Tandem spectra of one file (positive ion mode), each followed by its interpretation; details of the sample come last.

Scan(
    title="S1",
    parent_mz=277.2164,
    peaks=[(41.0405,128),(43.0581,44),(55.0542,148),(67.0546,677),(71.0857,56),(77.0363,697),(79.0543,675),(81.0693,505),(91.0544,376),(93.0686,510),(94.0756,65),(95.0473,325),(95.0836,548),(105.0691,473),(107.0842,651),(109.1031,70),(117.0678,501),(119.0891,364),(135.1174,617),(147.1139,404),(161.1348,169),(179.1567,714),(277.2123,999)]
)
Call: Small ions: 135.1174 C10H15+, 91.0544 C7H7+, 79.0543 C6H7+, 71.0857 C5H11+, 67.0546 C5H7+, 55.0542 C4H7+. Retention time: 7.2 min.

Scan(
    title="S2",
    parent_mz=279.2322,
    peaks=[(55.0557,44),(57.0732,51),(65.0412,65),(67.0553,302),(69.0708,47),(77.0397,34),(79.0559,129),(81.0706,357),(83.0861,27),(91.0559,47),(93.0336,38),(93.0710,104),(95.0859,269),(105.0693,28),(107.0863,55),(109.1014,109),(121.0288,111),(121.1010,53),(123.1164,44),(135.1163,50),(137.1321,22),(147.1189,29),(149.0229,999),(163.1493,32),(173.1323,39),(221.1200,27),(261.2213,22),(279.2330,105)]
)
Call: Composition C18H31O2+; not identified further. Retention time: 7.2 min.

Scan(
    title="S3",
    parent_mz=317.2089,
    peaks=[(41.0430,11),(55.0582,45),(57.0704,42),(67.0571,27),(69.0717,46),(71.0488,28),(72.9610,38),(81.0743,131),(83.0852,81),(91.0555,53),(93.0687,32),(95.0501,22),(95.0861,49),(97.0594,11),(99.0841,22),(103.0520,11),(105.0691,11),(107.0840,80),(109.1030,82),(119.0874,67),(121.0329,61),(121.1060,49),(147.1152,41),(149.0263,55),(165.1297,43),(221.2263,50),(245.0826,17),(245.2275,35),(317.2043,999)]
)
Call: Small ions: 95.0861 C7H11+, 95.0501 C6H7O+, 91.0555 C7H7+, 83.0852 C6H11+, 57.0704 C4H9+. Retention time: 7.2 min.

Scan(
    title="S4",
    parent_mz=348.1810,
    peaks=[(79.0575,148),(98.9843,60),(105.0692,403,"C8H9+"),(107.0493,999,"C7H7O+"),(121.0634,266),(123.1171,101,"C9H15+"),(133.0630,990),(145.0593,36),(159.0875,38),(163.0764,693,"C10H11O2+"),(181.0820,306)]
)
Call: Tentatively OCC(O)COc1ccc(Cc2ccc(OCC3CO3)cc2)cc1 (C19H22O5, [M+NH4]+). This scan alone may not settle the call. Retention time: 7.2 min.
Ranked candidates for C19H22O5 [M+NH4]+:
OCC(O)COc1ccc(Cc2ccc(OCC3CO3)cc2)cc1 (0.55)
other (0.45)

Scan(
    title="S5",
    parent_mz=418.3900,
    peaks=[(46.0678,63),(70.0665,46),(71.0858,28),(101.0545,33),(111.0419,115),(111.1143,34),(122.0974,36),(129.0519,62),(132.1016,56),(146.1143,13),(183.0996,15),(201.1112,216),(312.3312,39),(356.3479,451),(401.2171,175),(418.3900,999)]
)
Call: Small ions: 122.0974 C8H12N+, 71.0858 C5H11+. Retention time: 7.2 min.

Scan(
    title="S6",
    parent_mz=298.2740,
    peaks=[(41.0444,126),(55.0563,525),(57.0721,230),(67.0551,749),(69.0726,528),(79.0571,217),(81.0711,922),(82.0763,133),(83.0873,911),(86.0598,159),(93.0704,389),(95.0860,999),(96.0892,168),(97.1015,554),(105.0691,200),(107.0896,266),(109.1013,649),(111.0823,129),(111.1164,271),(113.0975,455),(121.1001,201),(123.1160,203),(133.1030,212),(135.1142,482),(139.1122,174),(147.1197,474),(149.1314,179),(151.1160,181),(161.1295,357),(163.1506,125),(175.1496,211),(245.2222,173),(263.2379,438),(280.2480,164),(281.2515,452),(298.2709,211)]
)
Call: Composition C18H36NO2+; not identified further. This ion alone may not settle the call. Retention time: 7.2 min.

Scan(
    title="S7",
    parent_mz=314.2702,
    peaks=[(55.0575,53),(57.0747,54),(65.0406,43),(67.0559,424),(69.0702,52,"C5H9+"),(77.0382,95,"C6H5+"),(79.0561,222),(81.0704,539,"C6H9+"),(83.0881,164),(91.0522,51),(93.0717,319),(95.0857,591,"C7H11+"),(105.0706,83,"C8H9+"),(107.0859,195,"C8H11+"),(109.1018,187,"C8H13+"),(110.1071,56),(111.0823,95),(119.0874,147),(121.1008,256,"C9H13+"),(123.1182,348),(131.0875,123),(133.1030,41),(135.1169,228,"C10H15+"),(137.1378,63),(146.0622,43),(147.1146,196),(149.1374,99),(153.1291,44),(161.1343,57),(183.1331,97),(187.1532,74),(209.1541,78),(243.2128,418),(261.2163,289),(279.2316,999,"C18H31O2+ (loss of H2O + NH3)"),(280.2291,60,"C17H30NO2+ (loss of CH6O)")]
)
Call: Composition C18H36NO3+; not identified further. This scan alone may not settle the call. Retention time: 7.2 min.

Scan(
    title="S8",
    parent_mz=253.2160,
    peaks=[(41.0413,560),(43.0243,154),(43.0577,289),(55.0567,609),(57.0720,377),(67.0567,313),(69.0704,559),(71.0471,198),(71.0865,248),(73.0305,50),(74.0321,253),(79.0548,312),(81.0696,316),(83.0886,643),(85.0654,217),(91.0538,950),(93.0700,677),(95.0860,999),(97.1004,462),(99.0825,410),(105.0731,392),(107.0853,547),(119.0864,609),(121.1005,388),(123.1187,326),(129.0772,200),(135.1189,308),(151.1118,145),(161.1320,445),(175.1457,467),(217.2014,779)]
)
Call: Composition C16H29O2+; not identified further. Much of the strong signal is not assigned to this ion. Retention time: 7.2 min.

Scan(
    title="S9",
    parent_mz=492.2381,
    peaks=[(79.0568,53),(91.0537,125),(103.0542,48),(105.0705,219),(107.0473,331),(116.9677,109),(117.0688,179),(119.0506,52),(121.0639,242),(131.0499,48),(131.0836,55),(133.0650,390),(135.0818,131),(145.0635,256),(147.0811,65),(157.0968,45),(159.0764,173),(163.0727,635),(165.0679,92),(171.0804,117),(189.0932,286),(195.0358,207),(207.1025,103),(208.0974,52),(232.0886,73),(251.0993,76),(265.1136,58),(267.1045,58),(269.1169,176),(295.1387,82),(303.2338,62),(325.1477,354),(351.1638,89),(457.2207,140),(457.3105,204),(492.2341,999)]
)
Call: Composition C29H34NO6+; not identified further. This scan alone may not settle the call. Retention time: 7.2 min.

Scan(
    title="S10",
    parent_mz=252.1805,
    peaks=[(45.0351,267),(45.0416,115),(46.0664,117),(57.0705,87,"C4H9+"),(73.0290,999,"C3H5O2+"),(89.0591,54,"C4H9O2+"),(101.0658,173),(101.0954,258,"C6H13O+"),(178.0539,153)]
)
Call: Tentatively 2-[2-(2-butoxyethoxy)ethoxy]ethyl formate, CCCCOCCOCCOCCOC=O (C11H22O5, [M+NH4]+). This scan alone may not settle the call. Retention time: 7.3 min.
Ranked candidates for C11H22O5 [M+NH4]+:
2-[2-(2-butoxyethoxy)ethoxy]ethyl formate, CCCCOCCOCCOCCOC=O (0.66)
other (0.34)

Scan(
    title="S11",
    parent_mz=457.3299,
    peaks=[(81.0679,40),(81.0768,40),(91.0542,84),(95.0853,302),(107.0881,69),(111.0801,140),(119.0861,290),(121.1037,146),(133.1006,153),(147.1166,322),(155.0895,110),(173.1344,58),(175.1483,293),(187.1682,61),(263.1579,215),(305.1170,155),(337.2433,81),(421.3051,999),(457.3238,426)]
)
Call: Tentative composition C29H45O4+. Retention time: 7.3 min.

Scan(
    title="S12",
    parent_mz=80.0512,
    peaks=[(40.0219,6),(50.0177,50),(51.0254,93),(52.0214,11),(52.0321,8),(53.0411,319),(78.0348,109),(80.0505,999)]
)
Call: Composition C5H6N+; not identified further. Retention time: 7.3 min.

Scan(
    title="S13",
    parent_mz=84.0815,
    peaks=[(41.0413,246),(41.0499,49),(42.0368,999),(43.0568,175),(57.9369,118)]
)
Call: Tentative composition C5H10N+. May be an in-source fragment. Much of the strong signal is not assigned to this ion. Retention time: 7.3 min.

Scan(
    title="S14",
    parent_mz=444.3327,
    peaks=[(45.0381,104),(57.0715,43),(73.0287,48,"C3H5O2+"),(77.0352,93),(81.0685,51),(89.0609,359),(91.0531,40,"C7H7+"),(93.0721,109),(113.1356,30),(121.0631,372),(133.0860,301),(147.0782,60),(165.0907,235,"C10H13O2+"),(167.0967,73),(177.1084,28),(177.1288,56,"C12H17O+"),(227.1275,43,"C12H19O4+"),(233.1928,216),(240.2285,33),(271.1512,47),(277.2179,94),(315.1798,999,"C16H27O6+ (*c1ccc(OCCOCCOCCOCCOCCO)cc1)"),(427.3103,684),(444.3268,89,"C24H46NO6+ (precursor)")]
)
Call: Likely CC(C)(C)CC(C)(C)c1ccc(OCCOCCOCCOCCOCCO)cc1 (C24H42O6, [M+NH4]+). This scan alone may not settle the call. Retention time: 7.3 min.
Ranked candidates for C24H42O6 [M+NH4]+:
CC(C)(C)CC(C)(C)c1ccc(OCCOCCOCCOCCOCCO)cc1 (0.72)
other (0.28)

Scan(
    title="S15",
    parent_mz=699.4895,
    peaks=[(86.0965,32,"C5H12N+"),(121.0636,20),(168.1383,48,"C10H18NO+"),(177.1282,65,"C12H17O+"),(186.1502,75,"C10H20NO2+"),(196.1305,197,"C6H18N3O4+"),(214.1423,139),(219.1286,21),(263.1647,45,"C16H23O3+"),(279.2282,70,"C13H31N2O4+"),(296.2604,128,"C18H34NO2+"),(297.2660,32),(314.1997,115,"C19H26N2O2+•"),(427.2861,67),(527.3240,32,"C28H47O9+"),(527.3484,96,"C28H49NO8+•"),(640.4160,502,"C33H58N3O9+ (loss of C3H9N)"),(664.4603,12),(699.4930,999,"C36H67N4O9+ (precursor)")]
)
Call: C36H67N4O9+; most likely C36H63N3O9 as [M+NH4]+. No structure assigned. This scan alone may not settle the call. Retention time: 7.3 min.

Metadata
Source given for the study: unidentified soil organisms
MS platform: TripleTOF 5600
Study design: Untargeted metabolomics of soil samples was used to study how soil metabolites change under different nitrogen deposition conditions.
Run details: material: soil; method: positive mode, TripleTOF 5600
Project: Nitrogen deposition soil samples
